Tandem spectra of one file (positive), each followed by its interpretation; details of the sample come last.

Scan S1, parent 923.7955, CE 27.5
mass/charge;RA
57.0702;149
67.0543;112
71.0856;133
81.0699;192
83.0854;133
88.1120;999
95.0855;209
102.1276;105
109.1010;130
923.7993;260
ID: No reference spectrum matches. No confident formula. Fragments with one fitting formula: 109.1010 C8H13+, 102.1276 C6H16N+, 95.0855 C7H11+, 88.1120 C5H14N+, 83.0854 C6H11+, 81.0699 C6H9+, 71.0856 C5H11+, 67.0543 C5H7+, 57.0702 C4H9+. Eluted at 25.1 min.

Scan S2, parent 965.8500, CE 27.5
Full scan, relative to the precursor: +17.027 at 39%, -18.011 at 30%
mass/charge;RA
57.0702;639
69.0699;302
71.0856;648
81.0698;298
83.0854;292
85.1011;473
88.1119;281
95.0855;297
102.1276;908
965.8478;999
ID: Tentative composition C63H113O6+. Another ion of the same compound would help confirm this. Estimated probability 0.80. Eluted at 25.5 min.
Fragment ions: 965.8478 precursor; 95.0855 C7H11+; 85.1011 C6H13+; 83.0854 C6H11+; 81.0698 C6H9+; 71.0856 C5H11+; 69.0699 C5H9+; 57.0702 C4H9+

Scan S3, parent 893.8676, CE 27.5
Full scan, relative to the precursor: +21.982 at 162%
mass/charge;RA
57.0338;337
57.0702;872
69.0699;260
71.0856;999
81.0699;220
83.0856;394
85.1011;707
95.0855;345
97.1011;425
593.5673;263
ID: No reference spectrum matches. No confident formula. Fragments with one fitting formula: 97.1011 C7H13+, 95.0855 C7H11+, 85.1011 C6H13+, 83.0856 C6H11+, 81.0699 C6H9+, 71.0856 C5H11+, 69.0699 C5H9+, 57.0702 C4H9+, 57.0338 C3H5O+. Eluted at 25.5 min.

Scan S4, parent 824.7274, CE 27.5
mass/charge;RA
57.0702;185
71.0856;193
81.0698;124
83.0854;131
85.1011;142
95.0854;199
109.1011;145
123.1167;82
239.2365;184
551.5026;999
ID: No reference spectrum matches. No confident formula. Fragments with one fitting formula: 123.1167 C9H15+, 109.1011 C8H13+, 95.0854 C7H11+, 85.1011 C6H13+, 83.0854 C6H11+, 81.0698 C6H9+, 71.0856 C5H11+, 57.0702 C4H9+. The spectrum may be mixed. Eluted at 24.5 min.

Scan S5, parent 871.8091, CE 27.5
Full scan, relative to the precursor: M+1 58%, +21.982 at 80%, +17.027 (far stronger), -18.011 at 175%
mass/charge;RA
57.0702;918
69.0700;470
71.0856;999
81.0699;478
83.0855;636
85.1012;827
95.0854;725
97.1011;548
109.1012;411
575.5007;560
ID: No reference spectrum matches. No confident formula. Fragments with one fitting formula: 109.1012 C8H13+, 97.1011 C7H13+, 95.0854 C7H11+, 85.1012 C6H13+, 83.0855 C6H11+, 81.0699 C6H9+, 71.0856 C5H11+, 69.0700 C5H9+, 57.0702 C4H9+. Eluted at 25.2 min.

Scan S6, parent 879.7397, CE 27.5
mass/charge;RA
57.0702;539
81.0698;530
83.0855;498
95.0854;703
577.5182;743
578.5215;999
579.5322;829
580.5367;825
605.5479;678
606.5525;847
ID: Ion C55H100NaO6+, likely [M+Na]+ of C55H100O6; structure open. Class: Glycerolipids. A better scan would help confirm this. Estimated probability 0.75. The spectrum may be mixed. Eluted at 25.4 min.
Fragment ions: 577.5182 C37H69O4+; 95.0854 C7H11+; 83.0855 C6H11+; 81.0698 C6H9+; 57.0702 C4H9+

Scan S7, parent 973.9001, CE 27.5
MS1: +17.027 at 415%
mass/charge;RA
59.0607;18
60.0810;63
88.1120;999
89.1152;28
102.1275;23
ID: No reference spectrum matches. No confident formula. Fragments with one fitting formula: 88.1120 C5H14N+, 60.0810 C3H10N+. Eluted at 25.0 min.

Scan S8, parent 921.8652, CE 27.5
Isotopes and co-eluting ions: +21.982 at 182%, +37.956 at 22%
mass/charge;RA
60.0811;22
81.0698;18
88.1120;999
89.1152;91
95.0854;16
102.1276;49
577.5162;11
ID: Tentative composition C58H114NO6+. What was isolated is the M+1 isotope of that ion. Estimated probability 0.88. Eluted at 24.5 min.

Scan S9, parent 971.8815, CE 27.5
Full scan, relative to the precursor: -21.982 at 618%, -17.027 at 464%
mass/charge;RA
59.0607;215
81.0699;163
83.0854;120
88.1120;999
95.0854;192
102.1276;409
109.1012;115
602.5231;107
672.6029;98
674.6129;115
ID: Composition C62H116NO6+; not identified further. Class: Glycerolipids. What was isolated is the M+1 isotope of that ion. Estimated probability 0.98. Eluted at 25.0 min.

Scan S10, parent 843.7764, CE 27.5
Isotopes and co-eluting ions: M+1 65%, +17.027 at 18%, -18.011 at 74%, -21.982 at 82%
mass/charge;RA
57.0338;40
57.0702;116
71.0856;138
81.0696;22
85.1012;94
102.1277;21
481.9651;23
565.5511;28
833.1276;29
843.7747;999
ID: Tentative composition C53H104NaO5+. Eluted at 25.5 min.
Fragment ions: 843.7747 precursor; 85.1012 C6H13+; 81.0696 C6H9+; 71.0856 C5H11+; 57.0702 C4H9+; 57.0338 C3H5O+

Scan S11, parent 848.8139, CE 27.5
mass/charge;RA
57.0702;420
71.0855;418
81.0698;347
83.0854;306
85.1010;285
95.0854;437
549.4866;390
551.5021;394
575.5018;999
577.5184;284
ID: Tentative composition C55H107O5+. What was isolated is the M+1 isotope of that ion. Estimated probability 0.72. The spectrum may be mixed. Eluted at 25.5 min.

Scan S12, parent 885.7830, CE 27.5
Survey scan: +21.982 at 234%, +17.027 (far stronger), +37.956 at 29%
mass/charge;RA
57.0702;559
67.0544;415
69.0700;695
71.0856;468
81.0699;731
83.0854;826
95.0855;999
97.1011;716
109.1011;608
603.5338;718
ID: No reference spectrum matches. No confident formula. Fragments with one fitting formula: 109.1011 C8H13+, 97.1011 C7H13+, 95.0855 C7H11+, 83.0854 C6H11+, 81.0699 C6H9+, 71.0856 C5H11+, 69.0700 C5H9+, 67.0544 C5H7+, 57.0702 C4H9+. Eluted at 24.5 min.

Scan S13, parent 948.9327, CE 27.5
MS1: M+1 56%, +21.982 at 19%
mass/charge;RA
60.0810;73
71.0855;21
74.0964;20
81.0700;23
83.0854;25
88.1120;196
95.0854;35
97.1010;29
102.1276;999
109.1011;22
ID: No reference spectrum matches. No confident formula. Fragments with one fitting formula: 102.1276 C6H16N+, 88.1120 C5H14N+, 60.0810 C3H10N+. Eluted at 25.5 min.

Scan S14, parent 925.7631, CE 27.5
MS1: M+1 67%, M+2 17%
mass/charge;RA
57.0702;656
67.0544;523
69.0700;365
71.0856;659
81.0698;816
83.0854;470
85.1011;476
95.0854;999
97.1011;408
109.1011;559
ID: Tentative composition C57H106KO6+. Eluted at 24.8 min.
Fragment ions: 109.1011 C8H13+; 97.1011 C7H13+; 95.0854 C7H11+; 85.1011 C6H13+; 83.0854 C6H11+; 81.0698 C6H9+; 71.0856 C5H11+; 69.0700 C5H9+; 67.0544 C5H7+; 57.0702 C4H9+

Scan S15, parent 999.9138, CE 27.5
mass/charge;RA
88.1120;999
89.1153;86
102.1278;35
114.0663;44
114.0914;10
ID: Tentative composition C64H120NO6+. What was isolated is the M+1 isotope of that ion. Estimated probability 0.77. Eluted at 24.5 min.

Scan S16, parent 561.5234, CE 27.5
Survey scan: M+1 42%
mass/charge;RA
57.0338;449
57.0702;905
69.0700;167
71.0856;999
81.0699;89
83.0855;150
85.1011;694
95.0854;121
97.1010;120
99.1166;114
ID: Tentative composition C37H69O3+. A better scan would help confirm this. Estimated probability 0.69. Eluted at 24.8 min.
Fragment ions: 99.1166 C7H15+; 97.1010 C7H13+; 95.0854 C7H11+; 85.1011 C6H13+; 83.0855 C6H11+; 81.0699 C6H9+; 71.0856 C5H11+; 69.0700 C5H9+; 57.0702 C4H9+; 57.0338 C3H5O+

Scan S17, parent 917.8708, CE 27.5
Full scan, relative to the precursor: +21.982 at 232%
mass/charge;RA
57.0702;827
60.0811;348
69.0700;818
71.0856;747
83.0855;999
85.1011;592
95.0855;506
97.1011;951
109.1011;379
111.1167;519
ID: Tentative composition C59H114NO5+. What was isolated is the M+1 isotope of that ion. Estimated probability 0.73. Eluted at 25.4 min.

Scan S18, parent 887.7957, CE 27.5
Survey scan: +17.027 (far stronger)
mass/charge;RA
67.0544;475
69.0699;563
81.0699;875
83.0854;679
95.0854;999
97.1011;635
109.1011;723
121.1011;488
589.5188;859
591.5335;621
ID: Tentative composition C57H105O6+. Eluted at 24.5 min.

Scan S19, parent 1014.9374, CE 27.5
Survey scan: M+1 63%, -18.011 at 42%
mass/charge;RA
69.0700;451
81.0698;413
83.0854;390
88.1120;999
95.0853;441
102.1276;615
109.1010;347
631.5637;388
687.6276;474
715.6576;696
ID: Tentative composition C65H124NO6+. Estimated probability 0.56. Eluted at 25.7 min.
Fragment ions: 715.6576 C47H87O4+; 687.6276 C45H83O4+; 631.5637 C41H75O4+; 109.1010 C8H13+; 95.0853 C7H11+; 83.0854 C6H11+; 81.0698 C6H9+; 69.0700 C5H9+

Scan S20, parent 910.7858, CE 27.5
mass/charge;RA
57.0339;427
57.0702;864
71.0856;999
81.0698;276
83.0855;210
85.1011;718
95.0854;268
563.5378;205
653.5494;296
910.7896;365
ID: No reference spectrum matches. No confident formula. Fragments with one fitting formula: 95.0854 C7H11+, 85.1011 C6H13+, 83.0855 C6H11+, 81.0698 C6H9+, 71.0856 C5H11+, 57.0702 C4H9+, 57.0339 C3H5O+. The spectrum may be mixed. Eluted at 24.8 min.

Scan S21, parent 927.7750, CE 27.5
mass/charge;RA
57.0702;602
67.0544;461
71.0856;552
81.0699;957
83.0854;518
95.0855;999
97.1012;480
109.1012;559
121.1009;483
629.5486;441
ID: Tentative composition C57H108KO6+. The spectrum may be mixed. Eluted at 25.3 min.
Fragment ions: 629.5486 C41H73O4+; 121.1009 C9H13+; 109.1012 C8H13+; 97.1012 C7H13+; 95.0855 C7H11+; 83.0854 C6H11+; 81.0699 C6H9+; 71.0856 C5H11+; 67.0544 C5H7+; 57.0702 C4H9+

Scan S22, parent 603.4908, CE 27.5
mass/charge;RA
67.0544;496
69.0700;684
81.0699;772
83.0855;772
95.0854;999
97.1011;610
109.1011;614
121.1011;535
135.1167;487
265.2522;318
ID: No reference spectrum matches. Ranked ion formulas (unconfirmed): C45H63+, score 0.85. Assuming C45H63+: assigned ions: 135.1167 C10H15+, 121.1011 C9H13+, 109.1011 C8H13+, 97.1011 C7H13+, 95.0854 C7H11+, 83.0855 C6H11+, 81.0699 C6H9+, 69.0700 C5H9+, 67.0544 C5H7+. The spectrum may be mixed. Eluted at 24.5 min.

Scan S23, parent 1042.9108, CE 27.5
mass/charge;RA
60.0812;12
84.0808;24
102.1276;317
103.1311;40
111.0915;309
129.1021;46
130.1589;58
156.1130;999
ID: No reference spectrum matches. No confident formula. Fragments with one fitting formula: 156.1130 C7H14N3O+, 130.1589 C8H20N+, 111.0915 C6H11N2+, 102.1276 C6H16N+. Eluted at 24.9 min.

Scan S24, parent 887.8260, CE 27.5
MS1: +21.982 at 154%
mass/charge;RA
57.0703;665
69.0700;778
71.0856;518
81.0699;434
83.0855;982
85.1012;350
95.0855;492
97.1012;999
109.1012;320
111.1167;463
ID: Tentative composition C57H108NO5+. Eluted at 24.7 min.

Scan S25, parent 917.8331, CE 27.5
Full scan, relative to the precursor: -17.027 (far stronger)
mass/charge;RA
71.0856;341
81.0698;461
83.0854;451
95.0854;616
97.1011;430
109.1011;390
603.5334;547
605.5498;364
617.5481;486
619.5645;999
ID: Tentative composition C58H110NO6+. What was isolated is the M+1 isotope of that ion. Estimated probability 0.77. Eluted at 25.1 min.

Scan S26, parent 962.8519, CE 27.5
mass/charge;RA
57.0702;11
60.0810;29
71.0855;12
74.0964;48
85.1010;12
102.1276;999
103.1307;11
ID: Tentative composition C63H112NO5+. Another ion of the same compound would help confirm this. Estimated probability 0.67. The spectrum may be mixed. Eluted at 24.9 min.
Fragment ions: 102.1276 C6H16N+; 74.0964 C4H12N+

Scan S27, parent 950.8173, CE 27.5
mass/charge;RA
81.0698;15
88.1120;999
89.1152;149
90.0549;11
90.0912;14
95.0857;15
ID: Composition C61H108NO6+; not identified further. A better scan would help confirm this. Estimated probability 0.98. The spectrum may be mixed. Eluted at 24.9 min.

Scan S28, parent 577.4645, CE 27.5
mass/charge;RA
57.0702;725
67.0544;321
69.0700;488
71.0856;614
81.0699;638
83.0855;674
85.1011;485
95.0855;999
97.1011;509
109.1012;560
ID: Likely CC(O)CCCCCCCCCCCCCCCCCCCCCC(O)CCOC1OC(CO)C(O)C(O)C1O or a close isomer (C32H64O8, [M+H]+). Estimated probability 0.78. The spectrum may be mixed. Eluted at 24.5 min.
Fragment ions: 109.1012 C8H13+; 97.1011 C7H13+; 95.0855 C7H11+; 85.1011 C6H13+; 83.0855 C6H11+; 81.0699 C6H9+; 71.0856 C5H11+; 69.0700 C5H9+; 67.0544 C5H7+; 57.0702 C4H9+
Ranked candidates for C32H64O8 [M+H]+: 48% CC(O)CCCCCCCCCCCCCCCCCCCCCC(O)CCOC1OC(CO)C(O)C(O)C1O; 52% other

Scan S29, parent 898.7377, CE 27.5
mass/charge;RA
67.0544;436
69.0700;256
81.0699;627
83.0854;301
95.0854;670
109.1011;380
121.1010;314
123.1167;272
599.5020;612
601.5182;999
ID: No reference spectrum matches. No confident formula. Fragments with one fitting formula: 123.1167 C9H15+, 121.1010 C9H13+, 109.1011 C8H13+, 95.0854 C7H11+, 83.0854 C6H11+, 81.0699 C6H9+, 69.0700 C5H9+, 67.0544 C5H7+. The spectrum may be mixed. Eluted at 24.5 min.

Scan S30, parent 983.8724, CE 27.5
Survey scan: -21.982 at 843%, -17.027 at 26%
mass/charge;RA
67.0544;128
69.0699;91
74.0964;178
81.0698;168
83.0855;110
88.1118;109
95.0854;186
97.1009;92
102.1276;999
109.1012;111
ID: Tentative composition C62H115N2O6+. Another ion of the same compound would help confirm this. Estimated probability 0.88. Eluted at 24.7 min.
Fragment ions: 109.1012 C8H13+; 102.1276 C6H16N+; 97.1009 C7H13+; 95.0854 C7H11+; 88.1118 C5H14N+; 83.0855 C6H11+; 81.0698 C6H9+; 74.0964 C4H12N+; 69.0699 C5H9+; 67.0544 C5H7+

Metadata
MS platform: Thermo Q Exactive Orbitrap
Run type: pooled QC
Method: positive mode
Sample: sample source: Heart; chromatography: Reversed phase; Imtakt Cadenza CD-C18 (150 x 2.1mm, 3um); genotype: CHCHD10 S55L Het; treatment: High Fat Diet
Project: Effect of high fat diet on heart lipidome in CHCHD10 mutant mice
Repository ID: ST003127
